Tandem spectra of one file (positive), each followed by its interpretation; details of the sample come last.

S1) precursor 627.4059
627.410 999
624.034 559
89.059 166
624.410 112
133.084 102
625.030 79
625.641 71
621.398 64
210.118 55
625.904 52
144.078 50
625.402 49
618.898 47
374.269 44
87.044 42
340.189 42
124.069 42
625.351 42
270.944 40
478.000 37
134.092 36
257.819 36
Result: Low-mass fragments fit 89.059 C4H9O2+, 87.044 C4H7O2+. Often a marker: 89.059 (polyethylene glycol unit); isomers are possible. No confident formula. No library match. RT = 6.7 min

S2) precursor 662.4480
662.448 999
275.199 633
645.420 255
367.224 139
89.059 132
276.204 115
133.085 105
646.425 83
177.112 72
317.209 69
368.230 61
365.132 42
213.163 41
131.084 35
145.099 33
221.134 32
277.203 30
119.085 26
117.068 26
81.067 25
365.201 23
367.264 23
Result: Losses from the precursor: NH3 to 645.420. Low-mass fragments fit 133.085 C6H13O3+, 131.084 C10H11+, 89.059 C4H9O2+. Often a marker: 133.085 (polyethylene glycol unit), 89.059 (polyethylene glycol unit); isomers are possible. No confident formula. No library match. RT = 6.2 min

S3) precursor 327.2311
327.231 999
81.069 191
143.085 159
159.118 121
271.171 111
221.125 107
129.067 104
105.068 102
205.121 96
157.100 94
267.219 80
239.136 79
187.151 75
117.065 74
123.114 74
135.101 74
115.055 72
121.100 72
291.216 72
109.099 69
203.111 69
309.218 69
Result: The ion is C22H31O2+. RT = 6.1 min

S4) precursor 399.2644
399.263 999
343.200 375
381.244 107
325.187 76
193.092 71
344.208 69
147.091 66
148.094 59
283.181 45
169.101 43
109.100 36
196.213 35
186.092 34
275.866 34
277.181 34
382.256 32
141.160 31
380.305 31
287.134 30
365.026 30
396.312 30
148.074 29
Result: Best ion formula, uncertain: C24H35N2O3+. Estimated probability 0.60. RT = 5.8 min.
Annotated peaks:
m/z 109.100 C8H13+
m/z 147.091 C9H11N2+
m/z 148.074 C9H10NO+
m/z 343.200 C20H27N2O3+ (loss of C4H8)
m/z 344.208 C20H28N2O3+•
m/z 399.263 C24H35N2O3+ (precursor)

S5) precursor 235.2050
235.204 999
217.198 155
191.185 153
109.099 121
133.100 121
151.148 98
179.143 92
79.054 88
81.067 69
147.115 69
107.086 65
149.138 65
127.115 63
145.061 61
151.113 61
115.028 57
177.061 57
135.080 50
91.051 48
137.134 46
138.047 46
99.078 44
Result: The ion is C16H27O+. RT = 6.8 min

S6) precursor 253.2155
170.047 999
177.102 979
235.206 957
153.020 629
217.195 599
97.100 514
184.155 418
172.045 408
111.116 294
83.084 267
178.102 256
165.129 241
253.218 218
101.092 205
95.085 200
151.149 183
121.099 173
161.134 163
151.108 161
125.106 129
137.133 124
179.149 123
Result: The ion is C16H29O2+. This scan alone may not settle the call. RT = 6.8 min

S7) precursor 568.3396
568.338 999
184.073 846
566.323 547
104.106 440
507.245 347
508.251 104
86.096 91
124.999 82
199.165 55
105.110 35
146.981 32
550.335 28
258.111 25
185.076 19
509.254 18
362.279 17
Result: Probably LPC 22:6, C30H50NO7P, as [M+H]+. Estimated probability 0.85. RT = 5.8 min.
Annotated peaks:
m/z 86.096 C5H12N+
m/z 104.106 C5H14NO+
m/z 124.999 C2H6O4P+
m/z 184.073 C5H15NO4P+
m/z 568.338 C30H51NO7P+ (precursor)

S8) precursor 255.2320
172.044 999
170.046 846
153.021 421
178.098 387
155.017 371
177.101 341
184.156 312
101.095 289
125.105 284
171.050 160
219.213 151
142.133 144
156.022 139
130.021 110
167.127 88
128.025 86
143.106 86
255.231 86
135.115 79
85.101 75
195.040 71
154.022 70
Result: Best ion formula, uncertain: C16H31O2+. This scan alone may not settle the call. Some main peaks are unassigned, so the spectrum may be mixed. RT = 6.1 min

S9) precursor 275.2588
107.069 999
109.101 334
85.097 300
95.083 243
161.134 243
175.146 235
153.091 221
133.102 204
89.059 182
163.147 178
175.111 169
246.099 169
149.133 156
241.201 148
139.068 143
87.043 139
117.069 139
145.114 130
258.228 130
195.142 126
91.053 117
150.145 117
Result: Low-mass fragments fit 89.059 C4H9O2+. Often a marker: 89.059 (polyethylene glycol unit); isomers are possible. No confident formula. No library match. RT = 6.7 min

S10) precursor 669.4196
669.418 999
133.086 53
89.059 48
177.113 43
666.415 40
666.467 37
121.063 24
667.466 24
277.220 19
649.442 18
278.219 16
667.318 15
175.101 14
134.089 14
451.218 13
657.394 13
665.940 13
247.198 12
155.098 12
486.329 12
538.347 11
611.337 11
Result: Low-mass fragments fit 133.086 C6H13O3+, 89.059 C4H9O2+. Often a marker: 133.086 (polyethylene glycol unit), 89.059 (polyethylene glycol unit); isomers are possible. No confident formula. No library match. RT = 6.4 min

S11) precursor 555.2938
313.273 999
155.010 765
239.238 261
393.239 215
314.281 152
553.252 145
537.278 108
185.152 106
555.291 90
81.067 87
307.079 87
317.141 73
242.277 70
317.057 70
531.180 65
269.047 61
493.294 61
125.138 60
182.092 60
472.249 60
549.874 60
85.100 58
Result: Losses from the precursor: C6H10O5 to 393.239. Low-mass fragments fit 85.100 C6H13+. No confident formula. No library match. RT = 5.4 min

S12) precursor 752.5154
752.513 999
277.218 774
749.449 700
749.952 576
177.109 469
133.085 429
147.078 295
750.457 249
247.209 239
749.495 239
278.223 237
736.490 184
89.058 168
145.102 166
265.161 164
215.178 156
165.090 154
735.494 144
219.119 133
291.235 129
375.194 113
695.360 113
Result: Low-mass fragments fit 133.085 C6H13O3+. Often a marker: 133.085 (polyethylene glycol unit); isomers are possible. No confident formula. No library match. RT = 6.4 min

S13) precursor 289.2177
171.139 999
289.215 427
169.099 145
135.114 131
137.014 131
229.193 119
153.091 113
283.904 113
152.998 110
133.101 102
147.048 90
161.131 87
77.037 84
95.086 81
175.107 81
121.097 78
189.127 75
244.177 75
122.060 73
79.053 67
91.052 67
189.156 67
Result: Low-mass fragments fit 95.086 C7H11+, 77.037 C6H5+. No confident formula. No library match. RT = 6.8 min

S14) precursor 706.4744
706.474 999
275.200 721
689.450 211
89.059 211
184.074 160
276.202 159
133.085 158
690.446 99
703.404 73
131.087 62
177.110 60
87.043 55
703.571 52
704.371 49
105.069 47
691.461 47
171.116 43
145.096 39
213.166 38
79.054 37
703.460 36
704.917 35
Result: Low-mass fragments fit 171.116 C13H15+, 145.096 C6H13N2O2+, 133.085 C6H13O3+, 105.069 C8H9+, 89.059 C4H9O2+, 79.054 C6H7+. Often a marker: 133.085 (polyethylene glycol unit), 89.059 (polyethylene glycol unit); isomers are possible. No confident formula. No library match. RT = 6.1 min

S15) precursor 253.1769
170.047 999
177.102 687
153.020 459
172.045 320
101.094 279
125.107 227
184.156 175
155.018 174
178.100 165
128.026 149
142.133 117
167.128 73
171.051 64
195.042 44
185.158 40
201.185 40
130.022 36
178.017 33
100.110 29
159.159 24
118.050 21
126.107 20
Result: The ion is C13H26NaO3+. This ion alone may not settle the call. Some main peaks are unassigned, so the spectrum may be mixed. RT = 5.9 min

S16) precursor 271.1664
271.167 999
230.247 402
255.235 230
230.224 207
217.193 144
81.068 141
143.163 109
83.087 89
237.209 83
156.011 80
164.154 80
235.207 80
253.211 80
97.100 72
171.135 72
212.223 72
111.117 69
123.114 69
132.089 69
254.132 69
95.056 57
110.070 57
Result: Low-mass fragments fit 110.070 C5H8N3+. No confident formula. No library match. RT = 6.2 min

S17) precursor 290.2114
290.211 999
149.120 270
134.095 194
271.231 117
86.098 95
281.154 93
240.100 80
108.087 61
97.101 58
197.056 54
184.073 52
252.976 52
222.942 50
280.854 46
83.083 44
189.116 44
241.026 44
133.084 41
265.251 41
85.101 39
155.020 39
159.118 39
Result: The ion is C18H28NO2+. RT = 6.1 min

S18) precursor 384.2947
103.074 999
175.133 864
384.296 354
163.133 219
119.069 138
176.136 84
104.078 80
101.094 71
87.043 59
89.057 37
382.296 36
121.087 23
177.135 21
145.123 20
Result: Low-mass fragments fit 163.133 C8H19O3+, 119.069 C5H11O3+. No confident formula. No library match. RT = 5.5 min

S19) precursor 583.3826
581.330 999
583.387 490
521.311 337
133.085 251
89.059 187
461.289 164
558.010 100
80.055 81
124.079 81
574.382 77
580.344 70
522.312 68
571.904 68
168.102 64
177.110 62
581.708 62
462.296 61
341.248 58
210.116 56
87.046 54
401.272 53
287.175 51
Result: Low-mass fragments fit 168.102 C9H14NO2+, 133.085 C6H13O3+, 89.059 C4H9O2+. Often a marker: 133.085 (polyethylene glycol unit), 89.059 (polyethylene glycol unit); isomers are possible. No confident formula. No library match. RT = 6.8 min

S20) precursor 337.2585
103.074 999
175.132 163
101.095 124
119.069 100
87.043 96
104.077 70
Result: Likely formula C17H36O6 ([M+H]+, ion C17H37O6+). Likely class: Organooxygen compounds. Estimated probability 0.83. RT = 5.5 min.
Annotated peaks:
m/z 87.043 C4H7O2+
m/z 101.095 C6H13O+
m/z 103.074 C5H11O2+
m/z 119.069 C5H11O3+
m/z 175.132 C9H19O3+
Candidates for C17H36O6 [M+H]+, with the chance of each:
CCCCOCCOCCOCOCCOCCOCCCC (0.47)
CC(C)COCCOCCOCOCCOCCOCC(C)C (0.12)
not listed (0.41)

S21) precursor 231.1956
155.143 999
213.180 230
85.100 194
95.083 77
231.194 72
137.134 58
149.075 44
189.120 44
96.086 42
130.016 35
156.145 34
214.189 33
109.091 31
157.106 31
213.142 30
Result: Likely formula C13H26O3 ([M+H]+, ion C13H27O3+). This scan alone may not settle the call. Estimated probability 0.73. RT = 5.9 min.
Annotated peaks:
m/z 85.100 C6H13+
m/z 155.143 C10H19O+ (loss of C3H8O2)
m/z 231.194 C13H27O3+ (precursor)

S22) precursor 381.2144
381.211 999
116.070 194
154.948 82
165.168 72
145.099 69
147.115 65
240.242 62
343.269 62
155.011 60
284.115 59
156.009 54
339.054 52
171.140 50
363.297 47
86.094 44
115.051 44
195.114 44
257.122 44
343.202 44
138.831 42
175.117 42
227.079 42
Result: The ion is C21H30N2NaO3+. This ion alone may not settle the call. RT = 5.7 min

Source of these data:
Organism or sample type: Homo sapiens
Acquired on: maXis
Study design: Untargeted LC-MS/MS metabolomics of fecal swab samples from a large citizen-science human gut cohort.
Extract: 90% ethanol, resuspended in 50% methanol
Clinical group: unhealthy (not otherwise specified)
Material: feces
Data set: AmericanGut3K dataset
